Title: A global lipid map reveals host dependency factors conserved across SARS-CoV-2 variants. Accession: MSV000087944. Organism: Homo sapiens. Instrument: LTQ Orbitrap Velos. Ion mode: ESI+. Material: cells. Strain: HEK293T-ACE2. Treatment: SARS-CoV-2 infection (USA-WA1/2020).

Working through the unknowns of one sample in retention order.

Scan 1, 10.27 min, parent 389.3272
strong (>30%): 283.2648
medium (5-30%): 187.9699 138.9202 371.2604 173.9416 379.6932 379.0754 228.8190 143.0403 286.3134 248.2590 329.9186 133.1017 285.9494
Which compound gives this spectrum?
Tentatively 2-[2-(2-hydroxyethoxy)ethoxy]ethyl hexadecanoate, CCCCCCCCCCCCCCCC(=O)OCCOCCOCCO or a related isomer (C22H44O5, [M+H]+). A better scan would help confirm this.
Fragment ions: 283.2648: C18H35O2+ | 133.1017: C10H13+
Candidates for C22H44O5 [M+H]+, with the chance of each: 0.54 2-[2-(2-hydroxyethoxy)ethoxy]ethyl hexadecanoate, CCCCCCCCCCCCCCCC(=O)OCCOCCOCCO | 0.46 something else

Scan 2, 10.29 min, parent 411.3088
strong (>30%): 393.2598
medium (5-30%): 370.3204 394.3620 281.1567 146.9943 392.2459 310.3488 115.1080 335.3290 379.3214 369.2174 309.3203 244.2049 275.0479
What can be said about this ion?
Best ion formula, uncertain: C22H44NaO5+. This ion alone may not settle the call.

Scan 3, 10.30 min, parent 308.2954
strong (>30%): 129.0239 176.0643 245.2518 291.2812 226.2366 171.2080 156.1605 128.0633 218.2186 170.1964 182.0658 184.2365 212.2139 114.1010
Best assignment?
Best ion formula, uncertain: C20H38NO+. A better scan would help confirm this. Much of the strong signal is not assigned to this ion.

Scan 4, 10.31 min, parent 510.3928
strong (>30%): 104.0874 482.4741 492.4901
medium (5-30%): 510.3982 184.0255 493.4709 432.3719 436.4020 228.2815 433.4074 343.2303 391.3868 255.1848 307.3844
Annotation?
Best ion formula, uncertain: C26H57NO6P+. A better scan would help confirm this. Much of the strong signal is not assigned to this ion.

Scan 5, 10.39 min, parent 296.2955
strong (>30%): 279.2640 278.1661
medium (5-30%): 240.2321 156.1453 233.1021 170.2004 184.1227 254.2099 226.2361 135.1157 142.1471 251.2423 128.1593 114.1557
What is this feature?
The ion is C19H38NO+. A better scan would help confirm this. Much of the strong signal is not assigned to this ion.

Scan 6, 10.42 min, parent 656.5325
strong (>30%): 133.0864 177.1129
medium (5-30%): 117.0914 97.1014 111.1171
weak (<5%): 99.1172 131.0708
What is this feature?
Tentatively CCCCCCCCCCCCCCCCOCCOCCOCCOCCOCCOCCOCCOCCOCCO or a related isomer (C34H70O10, [M+NH4]+).
Fragment ions: 131.0708: C6H11O3+ | 117.0914: C6H13O2+ | 111.1171: C8H15+ | 99.1172: C7H15+ | 97.1014: C7H13+
Candidates for C34H70O10 [M+NH4]+, with the chance of each: 0.62 CCCCCCCCCCCCCCCCOCCOCCOCCOCCOCCOCCOCCOCCOCCO | 0.38 something else

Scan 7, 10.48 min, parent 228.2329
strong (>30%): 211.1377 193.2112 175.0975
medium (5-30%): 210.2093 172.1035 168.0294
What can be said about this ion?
Best ion formula, uncertain: C14H30NO+. A better scan would help confirm this. Much of the strong signal is not assigned to this ion.

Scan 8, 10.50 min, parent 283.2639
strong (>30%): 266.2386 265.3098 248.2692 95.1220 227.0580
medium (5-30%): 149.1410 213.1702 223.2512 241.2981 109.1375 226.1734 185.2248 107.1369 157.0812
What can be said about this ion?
Best ion formula, uncertain: C18H35O2+. A better scan would help confirm this. Much of the strong signal is not assigned to this ion.

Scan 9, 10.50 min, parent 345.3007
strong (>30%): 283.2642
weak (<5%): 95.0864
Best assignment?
Likely 2-(2-hydroxyethoxy)ethyl hexadecanoate, CCCCCCCCCCCCCCCC(=O)OCCOCCO or a close isomer (C20H40O4, [M+H]+). Likely class: Fatty Acyls.
Fragment ions: 283.2642: C18H35O2+ loss of C2H6O2 | 95.0864: C7H11+
Candidates for C20H40O4 [M+H]+, with the chance of each: 0.75 2-(2-hydroxyethoxy)ethyl hexadecanoate, CCCCCCCCCCCCCCCC(=O)OCCOCCO | 0.25 something else

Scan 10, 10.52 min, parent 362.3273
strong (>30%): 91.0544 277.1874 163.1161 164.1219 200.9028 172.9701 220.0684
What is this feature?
Best ion formula, uncertain: C20H44NO4+. A better scan would help confirm this.

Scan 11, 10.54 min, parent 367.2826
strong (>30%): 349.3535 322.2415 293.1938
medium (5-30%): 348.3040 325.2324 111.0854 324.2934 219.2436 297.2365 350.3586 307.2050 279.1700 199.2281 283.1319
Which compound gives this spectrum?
The ion is C20H40NaO4+. This ion alone may not settle the call.

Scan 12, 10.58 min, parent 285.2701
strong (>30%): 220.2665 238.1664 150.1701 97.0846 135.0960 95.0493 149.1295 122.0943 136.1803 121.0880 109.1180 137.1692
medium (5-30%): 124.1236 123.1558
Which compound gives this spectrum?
No confident formula. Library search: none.

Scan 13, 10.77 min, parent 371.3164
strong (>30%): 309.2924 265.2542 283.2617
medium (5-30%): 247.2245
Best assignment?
Best ion formula, uncertain: C22H43O4+. A better scan would help confirm this. Much of the strong signal is not assigned to this ion.

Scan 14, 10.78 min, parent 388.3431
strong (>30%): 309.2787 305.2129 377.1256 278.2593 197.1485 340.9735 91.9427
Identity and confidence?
Best ion formula, uncertain: C22H46NO4+.

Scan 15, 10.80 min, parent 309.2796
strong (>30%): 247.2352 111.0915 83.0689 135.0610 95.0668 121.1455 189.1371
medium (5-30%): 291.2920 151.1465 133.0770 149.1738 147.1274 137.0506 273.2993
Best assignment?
Best ion formula, uncertain: C20H37O2+. Much of the strong signal is not assigned to this ion.

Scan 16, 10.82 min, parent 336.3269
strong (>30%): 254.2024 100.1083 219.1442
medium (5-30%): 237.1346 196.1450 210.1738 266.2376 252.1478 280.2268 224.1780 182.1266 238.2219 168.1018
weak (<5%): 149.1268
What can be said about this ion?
Best ion formula, uncertain: C22H42NO+. A better scan would help confirm this. Much of the strong signal is not assigned to this ion.

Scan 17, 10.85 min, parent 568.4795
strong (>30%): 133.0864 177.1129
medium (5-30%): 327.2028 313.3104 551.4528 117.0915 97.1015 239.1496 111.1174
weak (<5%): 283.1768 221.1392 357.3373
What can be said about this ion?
Tentatively CCCCCCCCCCCCCCCCOCCOCCOCCOCCOCCOCCOCCO or a related isomer (C30H62O8, [M+NH4]+).
Fragment ions: 551.4528: C30H63O8+ loss of NH3 | 327.2028: C14H31O8+ | 283.1768: C12H27O7+ | 239.1496: C10H23O6+ | 117.0915: C6H13O2+ | 111.1174: C8H15+ | 97.1015: C7H13+
Candidates for C30H62O8 [M+NH4]+, with the chance of each: 0.64 CCCCCCCCCCCCCCCCOCCOCCOCCOCCOCCOCCOCCO | 0.36 something else

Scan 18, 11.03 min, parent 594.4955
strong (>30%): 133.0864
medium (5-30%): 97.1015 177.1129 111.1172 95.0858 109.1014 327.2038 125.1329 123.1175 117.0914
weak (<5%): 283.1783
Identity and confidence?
Tentatively CCCCCCCCC=CCCCCCCCCOCCOCCOCCOCCOCCOCCOCCO or a related isomer (C32H64O8, [M+NH4]+).
Fragment ions: 125.1329: C9H17+ | 123.1175: C9H15+ | 117.0914: C6H13O2+ | 111.1172: C8H15+ | 109.1014: C8H13+ | 97.1015: C7H13+ | 95.0858: C7H11+
Candidates for C32H64O8 [M+NH4]+, with the chance of each: 0.58 CCCCCCCCC=CCCCCCCCCOCCOCCOCCOCCOCCOCCOCCO | 0.42 something else

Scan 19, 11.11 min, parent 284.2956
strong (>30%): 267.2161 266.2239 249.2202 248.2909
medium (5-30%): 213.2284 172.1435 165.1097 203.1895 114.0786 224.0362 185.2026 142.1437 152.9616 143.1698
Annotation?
Best ion formula, uncertain: C18H38NO+. Much of the strong signal is not assigned to this ion.

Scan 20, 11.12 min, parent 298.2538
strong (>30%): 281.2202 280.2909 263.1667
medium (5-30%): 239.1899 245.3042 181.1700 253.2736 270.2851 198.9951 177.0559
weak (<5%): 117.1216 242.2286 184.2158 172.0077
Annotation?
Best ion formula, uncertain: C21H32N+. A better scan would help confirm this. Much of the strong signal is not assigned to this ion.

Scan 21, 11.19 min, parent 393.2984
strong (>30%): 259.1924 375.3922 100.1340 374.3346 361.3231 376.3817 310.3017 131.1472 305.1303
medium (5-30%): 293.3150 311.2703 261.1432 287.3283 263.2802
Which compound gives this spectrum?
The ion is C22H42NaO4+. This ion alone may not settle the call.

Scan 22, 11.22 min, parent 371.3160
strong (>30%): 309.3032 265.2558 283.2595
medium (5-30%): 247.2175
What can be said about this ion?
The ion is C22H43O4+. A better scan would help confirm this. Much of the strong signal is not assigned to this ion.

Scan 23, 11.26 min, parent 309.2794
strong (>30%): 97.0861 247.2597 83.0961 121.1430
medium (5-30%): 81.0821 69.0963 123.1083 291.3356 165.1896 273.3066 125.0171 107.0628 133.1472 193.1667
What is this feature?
Best ion formula, uncertain: C20H37O2+. A better scan would help confirm this. Much of the strong signal is not assigned to this ion.

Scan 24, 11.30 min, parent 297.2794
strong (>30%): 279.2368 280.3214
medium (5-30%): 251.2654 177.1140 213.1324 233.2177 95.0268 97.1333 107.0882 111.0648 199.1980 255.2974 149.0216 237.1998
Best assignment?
Best ion formula, uncertain: C19H37O2+. A better scan would help confirm this. Much of the strong signal is not assigned to this ion.

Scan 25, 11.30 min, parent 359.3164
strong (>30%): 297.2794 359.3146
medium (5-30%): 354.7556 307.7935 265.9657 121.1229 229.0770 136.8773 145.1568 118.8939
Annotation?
Best ion formula, uncertain: C21H43O4+.
Fragment ions: 359.3146: C21H43O4+ (precursor) | 297.2794: C19H37O2+ loss of C2H6O2

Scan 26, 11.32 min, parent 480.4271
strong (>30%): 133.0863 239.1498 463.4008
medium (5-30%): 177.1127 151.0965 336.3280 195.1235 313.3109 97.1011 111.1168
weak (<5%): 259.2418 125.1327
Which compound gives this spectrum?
Tentatively 2-[2-[2-[2-(2-hexadecoxyethoxy)ethoxy]ethoxy]ethoxy]ethanol, CCCCCCCCCCCCCCCCOCCOCCOCCOCCOCCO or a related isomer (C26H54O6, [M+NH4]+).
Fragment ions: 463.4008: C26H55O6+ loss of NH3 | 239.1498: C10H23O6+ | 195.1235: C8H19O5+ | 151.0965: C6H15O4+ | 125.1327: C9H17+ | 111.1168: C8H15+ | 97.1011: C7H13+
Candidates for C26H54O6 [M+NH4]+, with the chance of each: 0.51 2-[2-[2-[2-(2-hexadecoxyethoxy)ethoxy]ethoxy]ethoxy]ethanol, CCCCCCCCCCCCCCCCOCCOCCOCCOCCOCCO | 0.49 something else

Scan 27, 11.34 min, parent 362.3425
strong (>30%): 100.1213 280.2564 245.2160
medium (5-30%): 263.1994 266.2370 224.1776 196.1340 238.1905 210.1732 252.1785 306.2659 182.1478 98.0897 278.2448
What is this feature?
The ion is C24H44NO+. A better scan would help confirm this. Much of the strong signal is not assigned to this ion.

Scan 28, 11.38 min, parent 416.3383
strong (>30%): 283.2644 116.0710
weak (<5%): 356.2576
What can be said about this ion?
Likely formula C23H45NO5 ([M+H]+, ion C23H46NO5+).
Fragment ions: 283.2644: C18H35O2+ | 116.0710: C5H10NO2+

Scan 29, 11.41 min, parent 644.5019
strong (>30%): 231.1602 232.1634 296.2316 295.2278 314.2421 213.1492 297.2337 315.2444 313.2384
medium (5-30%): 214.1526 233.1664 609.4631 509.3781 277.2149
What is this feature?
Best ion formula, uncertain: C36H68NO8+. The selected precursor is its M+2 isotope peak.
